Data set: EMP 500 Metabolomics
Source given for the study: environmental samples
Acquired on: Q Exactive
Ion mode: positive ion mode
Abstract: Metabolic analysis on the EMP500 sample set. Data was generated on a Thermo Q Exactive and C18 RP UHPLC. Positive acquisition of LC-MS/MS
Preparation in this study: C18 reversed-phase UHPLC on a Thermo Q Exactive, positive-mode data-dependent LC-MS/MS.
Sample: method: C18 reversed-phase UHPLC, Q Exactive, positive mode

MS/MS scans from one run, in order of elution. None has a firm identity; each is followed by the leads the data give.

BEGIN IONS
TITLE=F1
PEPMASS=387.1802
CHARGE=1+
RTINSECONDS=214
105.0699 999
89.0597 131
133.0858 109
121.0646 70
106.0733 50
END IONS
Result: C22H27O6+; most likely C22H26O6 as [M+H]+. No structure assigned. (p = 0.88).
Ranked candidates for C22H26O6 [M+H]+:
Cc1ccc(C2OC3COC(c4ccc(C)cc4)OC3C(C(O)CO)O2)cc1 0.45
CC1(c2ccccc2)OC2COC(C)(c3ccccc3)OC2C(C(O)CO)O1 0.06
Cc1ccc(COC2OC3COC(c4ccc(C)cc4)OC3C(O)C2O)cc1 0.06
Cc1ccc(C2OCC(C3OC(c4ccc(C)cc4)OC3C(O)CO)O2)cc1 0.05
Tofogliflozin, CCc1ccc(Cc2ccc3c(c2)C2(OC3)OC(CO)C(O)C(O)C2O)cc1 0.04
not listed 0.34

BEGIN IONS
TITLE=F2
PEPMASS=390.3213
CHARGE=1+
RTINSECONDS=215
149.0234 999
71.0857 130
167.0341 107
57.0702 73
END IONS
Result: C21H44NO5+; most likely C21H40O5 as [M+NH4]+. No structure assigned.

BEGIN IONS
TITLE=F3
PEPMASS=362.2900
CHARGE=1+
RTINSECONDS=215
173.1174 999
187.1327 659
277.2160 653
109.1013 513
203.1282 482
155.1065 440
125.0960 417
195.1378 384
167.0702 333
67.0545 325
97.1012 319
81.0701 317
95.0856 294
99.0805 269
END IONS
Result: C19H40NO5+; most likely C19H36O5 as [M+NH4]+. No structure assigned. (p = 0.97)

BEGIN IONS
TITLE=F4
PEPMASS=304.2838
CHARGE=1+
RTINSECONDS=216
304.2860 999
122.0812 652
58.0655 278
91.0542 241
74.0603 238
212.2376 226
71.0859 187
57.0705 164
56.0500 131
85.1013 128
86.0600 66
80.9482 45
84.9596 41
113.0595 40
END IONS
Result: Peaks explained: 212.2376 C14H30N+, 122.0812 C4H12NO3+, 91.0542 C7H7+, 74.0603 C3H8NO+, 71.0859 C5H11+, 58.0655 C3H8N+. [M+H]+ of C17H37NO3; a weak lead is N,N-bis(2-hydroxyethyl)tridecan-1-amine oxide, CCCCCCCCCCCCC[N+]([O-])(CCO)CCO or something close to it. (p = 0.53).
Ranked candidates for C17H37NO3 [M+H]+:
N,N-bis(2-hydroxyethyl)tridecan-1-amine oxide, CCCCCCCCCCCCC[N+]([O-])(CCO)CCO 0.53
not listed 0.47

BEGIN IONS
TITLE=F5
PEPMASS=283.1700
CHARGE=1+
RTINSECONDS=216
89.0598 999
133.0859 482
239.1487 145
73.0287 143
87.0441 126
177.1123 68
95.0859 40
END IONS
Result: By mass alone: 133.0859 C6H13O3+, 89.0598 C4H9O2+, 73.0287 C3H5O2+. No formula scored well. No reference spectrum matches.

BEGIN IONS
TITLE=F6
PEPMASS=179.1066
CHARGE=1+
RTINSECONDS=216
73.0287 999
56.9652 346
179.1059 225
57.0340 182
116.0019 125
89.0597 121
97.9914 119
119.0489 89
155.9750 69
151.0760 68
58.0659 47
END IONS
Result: C11H15O2+; most likely C11H14O2 as [M+H]+. No structure assigned. (p = 0.83)

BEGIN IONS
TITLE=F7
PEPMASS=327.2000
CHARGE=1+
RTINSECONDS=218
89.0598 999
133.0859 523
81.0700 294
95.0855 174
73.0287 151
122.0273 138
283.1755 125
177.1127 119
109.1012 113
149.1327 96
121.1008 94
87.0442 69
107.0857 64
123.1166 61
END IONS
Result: Peaks explained: 133.0859 C6H13O3+, 89.0598 C4H9O2+. Likely heptaethylene glycol, OCCOCCOCCOCCOCCOCCOCCO (C14H30O8, [M+H]+). (p = 0.83).
Ranked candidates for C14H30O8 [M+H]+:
heptaethylene glycol, OCCOCCOCCOCCOCCOCCOCCO 0.83
not listed 0.17

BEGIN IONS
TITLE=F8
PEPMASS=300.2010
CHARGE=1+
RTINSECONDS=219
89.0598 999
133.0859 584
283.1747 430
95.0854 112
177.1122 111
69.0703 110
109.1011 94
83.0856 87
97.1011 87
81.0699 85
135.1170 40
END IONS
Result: Precursor loses NH3 to 283.1747. Likely Hexaethylene glycol, OCCOCCOCCOCCOCCOCCO (C12H26O7, [M+NH4]+). (p = 0.70).
Ranked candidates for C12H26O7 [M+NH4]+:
Hexaethylene glycol, OCCOCCOCCOCCOCCOCCO 0.70
not listed 0.30

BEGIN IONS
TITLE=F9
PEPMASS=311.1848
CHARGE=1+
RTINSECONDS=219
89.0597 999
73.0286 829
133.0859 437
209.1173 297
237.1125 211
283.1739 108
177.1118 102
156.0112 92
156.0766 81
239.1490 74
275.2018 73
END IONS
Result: C17H27O5+; most likely C17H26O5 as [M+H]+. No structure assigned. A better scan would help confirm this. (p = 0.76)

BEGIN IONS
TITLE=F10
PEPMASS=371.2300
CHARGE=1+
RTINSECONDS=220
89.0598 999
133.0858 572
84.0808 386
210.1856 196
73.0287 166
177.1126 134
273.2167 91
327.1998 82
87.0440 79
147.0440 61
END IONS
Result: By mass alone: 133.0858 C6H13O3+, 89.0598 C4H9O2+, 84.0808 C5H10N+. No formula scored well. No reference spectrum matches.

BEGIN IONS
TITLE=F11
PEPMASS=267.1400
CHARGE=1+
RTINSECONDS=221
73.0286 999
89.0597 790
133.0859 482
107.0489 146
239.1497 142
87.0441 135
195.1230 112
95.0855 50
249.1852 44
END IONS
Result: By mass alone: 89.0597 C4H9O2+, 87.0441 C4H7O2+, 73.0286 C3H5O2+. No formula scored well. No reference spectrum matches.

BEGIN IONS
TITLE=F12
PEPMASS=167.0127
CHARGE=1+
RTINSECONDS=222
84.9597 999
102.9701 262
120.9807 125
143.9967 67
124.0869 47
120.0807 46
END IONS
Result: Likely inorganic or metal-containing ion. (p = 0.80)

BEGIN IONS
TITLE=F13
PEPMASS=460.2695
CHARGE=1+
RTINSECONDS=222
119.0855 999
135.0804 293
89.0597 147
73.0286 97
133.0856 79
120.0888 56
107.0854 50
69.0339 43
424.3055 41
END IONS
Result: By mass alone: 119.0855 C9H11+, 89.0597 C4H9O2+, 73.0286 C3H5O2+. Candidate ion formulas, none certain: C26H38NO6+ (84% of fragment height). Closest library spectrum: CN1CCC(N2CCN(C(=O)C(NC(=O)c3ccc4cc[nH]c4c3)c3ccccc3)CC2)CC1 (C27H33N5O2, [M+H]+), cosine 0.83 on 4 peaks; too weak to name it.

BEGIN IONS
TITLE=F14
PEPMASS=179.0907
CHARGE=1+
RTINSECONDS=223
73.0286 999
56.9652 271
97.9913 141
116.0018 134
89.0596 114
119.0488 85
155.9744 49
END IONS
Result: Peaks explained: 89.0596 C4H9O2+, 73.0286 C3H5O2+. Best ion formula, uncertain: C7H15O5+. (p = 0.63).
Ranked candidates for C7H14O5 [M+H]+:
2-[2-(2-hydroxyethoxy)ethoxy]ethyl formate, O=COCCOCCOCCO 0.40
not listed 0.60

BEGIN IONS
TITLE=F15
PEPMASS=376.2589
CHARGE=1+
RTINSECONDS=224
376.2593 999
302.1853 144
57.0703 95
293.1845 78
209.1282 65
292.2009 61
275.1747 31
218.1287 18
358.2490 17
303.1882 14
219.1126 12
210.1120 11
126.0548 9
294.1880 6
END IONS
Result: Precursor loses H2O to 358.2490. Assigned ions: 302.1853 C17H24N3O2+, 293.1845 C16H25N2O3+, 292.2009 C16H26N3O2+, 275.1747 C16H23N2O2+, 209.1282 C11H17N2O2+, 57.0703 C4H9+. Likely CC(C)(C)C(=O)Nc1cc(NC(=O)C(C)(C)C)cc(NC(=O)C(C)(C)C)c1 (C21H33N3O3, [M+H]+). Class: Benzene and substituted derivatives. (p = 0.76).
Ranked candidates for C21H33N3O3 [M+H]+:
CC(C)(C)C(=O)Nc1cc(NC(=O)C(C)(C)C)cc(NC(=O)C(C)(C)C)c1 0.76
not listed 0.24

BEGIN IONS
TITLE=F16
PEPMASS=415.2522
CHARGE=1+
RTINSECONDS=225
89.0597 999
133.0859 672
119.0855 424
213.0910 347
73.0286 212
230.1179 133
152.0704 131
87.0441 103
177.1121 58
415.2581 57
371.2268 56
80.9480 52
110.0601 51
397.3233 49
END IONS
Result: Likely Nonaethylene glycol, OCCOCCOCCOCCOCCOCCOCCOCCOCCO (C18H38O10, [M+H]+). A better scan would help confirm this. (p = 0.81).
Ranked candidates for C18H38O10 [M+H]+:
Nonaethylene glycol, OCCOCCOCCOCCOCCOCCOCCOCCOCCO 0.81
not listed 0.19

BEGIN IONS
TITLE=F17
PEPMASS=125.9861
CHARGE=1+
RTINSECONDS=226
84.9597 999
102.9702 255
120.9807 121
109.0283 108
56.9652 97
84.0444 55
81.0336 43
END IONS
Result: Likely calcium adduct ion: CaC3H4NO2+. (p = 0.65)

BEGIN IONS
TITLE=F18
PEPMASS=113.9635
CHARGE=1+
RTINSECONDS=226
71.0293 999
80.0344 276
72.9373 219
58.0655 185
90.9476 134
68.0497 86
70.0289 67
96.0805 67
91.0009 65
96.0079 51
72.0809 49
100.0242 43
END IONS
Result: No formula scored well. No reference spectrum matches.

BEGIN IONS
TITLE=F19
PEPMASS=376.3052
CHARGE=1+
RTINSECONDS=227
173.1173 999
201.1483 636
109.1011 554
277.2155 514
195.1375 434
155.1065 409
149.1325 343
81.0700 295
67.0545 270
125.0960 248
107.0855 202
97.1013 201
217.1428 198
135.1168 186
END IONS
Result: C20H42NO5+; most likely C20H38O5 as [M+NH4]+. No structure assigned. (p = 0.90)

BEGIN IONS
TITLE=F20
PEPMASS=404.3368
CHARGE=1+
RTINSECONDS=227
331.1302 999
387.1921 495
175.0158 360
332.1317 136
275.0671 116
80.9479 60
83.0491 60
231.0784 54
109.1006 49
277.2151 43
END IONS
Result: Best ion formula, uncertain: C22H46NO5+. A better scan would help confirm this. Some main peaks are unassigned, so the spectrum may be mixed.

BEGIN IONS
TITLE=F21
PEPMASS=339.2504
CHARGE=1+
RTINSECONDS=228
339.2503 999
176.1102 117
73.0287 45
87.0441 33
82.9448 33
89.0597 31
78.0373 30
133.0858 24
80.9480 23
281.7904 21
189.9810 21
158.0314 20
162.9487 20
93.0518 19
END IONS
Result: By mass alone: 89.0597 C4H9O2+, 87.0441 C4H7O2+, 73.0287 C3H5O2+. No formula scored well. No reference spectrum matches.

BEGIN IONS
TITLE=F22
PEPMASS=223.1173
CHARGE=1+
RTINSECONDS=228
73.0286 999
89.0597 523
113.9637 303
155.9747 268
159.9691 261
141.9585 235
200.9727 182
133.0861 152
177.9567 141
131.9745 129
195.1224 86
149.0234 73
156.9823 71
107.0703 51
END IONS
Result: Tentatively 2-[2-[2-(2-hydroxyethoxy)ethoxy]ethoxy]ethyl formate, O=COCCOCCOCCOCCO (C9H18O6, [M+H]+). Class: Carboxylic acids and derivatives. (p = 0.51).
Ranked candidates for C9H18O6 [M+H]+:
2-[2-[2-(2-hydroxyethoxy)ethoxy]ethoxy]ethyl formate, O=COCCOCCOCCOCCO 0.51
not listed 0.49

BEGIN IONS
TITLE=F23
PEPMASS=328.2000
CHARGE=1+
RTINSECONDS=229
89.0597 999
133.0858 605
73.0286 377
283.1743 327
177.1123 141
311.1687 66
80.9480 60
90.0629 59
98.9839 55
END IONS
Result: By mass alone: 89.0597 C4H9O2+, 73.0286 C3H5O2+. No formula scored well. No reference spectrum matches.

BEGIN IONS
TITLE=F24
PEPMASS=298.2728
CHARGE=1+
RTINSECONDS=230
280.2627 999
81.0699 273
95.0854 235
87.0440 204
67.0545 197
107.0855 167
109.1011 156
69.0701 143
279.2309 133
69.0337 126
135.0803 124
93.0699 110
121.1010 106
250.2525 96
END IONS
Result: Precursor loses H2O to 280.2627. Tentatively the lipid SPB 18:2;O2 (C18H35NO2, [M+H]+). (p = 0.67)

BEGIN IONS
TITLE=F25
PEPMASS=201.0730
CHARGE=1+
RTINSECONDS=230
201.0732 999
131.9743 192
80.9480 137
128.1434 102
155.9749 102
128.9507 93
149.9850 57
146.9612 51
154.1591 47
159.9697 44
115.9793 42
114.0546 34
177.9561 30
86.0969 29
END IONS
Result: Likely inorganic or metal-containing ion. (p = 0.80)

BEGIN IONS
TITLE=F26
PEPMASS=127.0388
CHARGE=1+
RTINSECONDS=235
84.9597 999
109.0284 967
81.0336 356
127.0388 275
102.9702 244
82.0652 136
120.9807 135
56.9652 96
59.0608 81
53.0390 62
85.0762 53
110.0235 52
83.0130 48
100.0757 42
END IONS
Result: Precursor loses H2O to 109.0284, CH2O2 to 81.0336. Ion formula C6H7O3+; adduct and structure open.

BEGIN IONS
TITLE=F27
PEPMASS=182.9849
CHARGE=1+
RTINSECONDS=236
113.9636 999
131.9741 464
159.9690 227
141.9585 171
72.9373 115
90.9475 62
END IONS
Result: Likely inorganic or metal-containing ion. (p = 0.80)

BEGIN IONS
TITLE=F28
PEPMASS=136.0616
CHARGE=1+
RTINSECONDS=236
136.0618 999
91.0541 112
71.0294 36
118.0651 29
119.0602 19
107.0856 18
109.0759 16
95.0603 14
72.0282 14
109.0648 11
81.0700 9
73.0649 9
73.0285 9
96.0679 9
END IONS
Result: Best ion formula, uncertain: C5H6N5+. A better scan would help confirm this.

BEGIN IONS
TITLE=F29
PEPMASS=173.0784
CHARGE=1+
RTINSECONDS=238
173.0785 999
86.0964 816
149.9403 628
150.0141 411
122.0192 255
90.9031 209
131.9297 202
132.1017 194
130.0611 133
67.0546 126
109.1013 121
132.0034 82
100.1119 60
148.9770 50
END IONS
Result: No formula scored well. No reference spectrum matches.
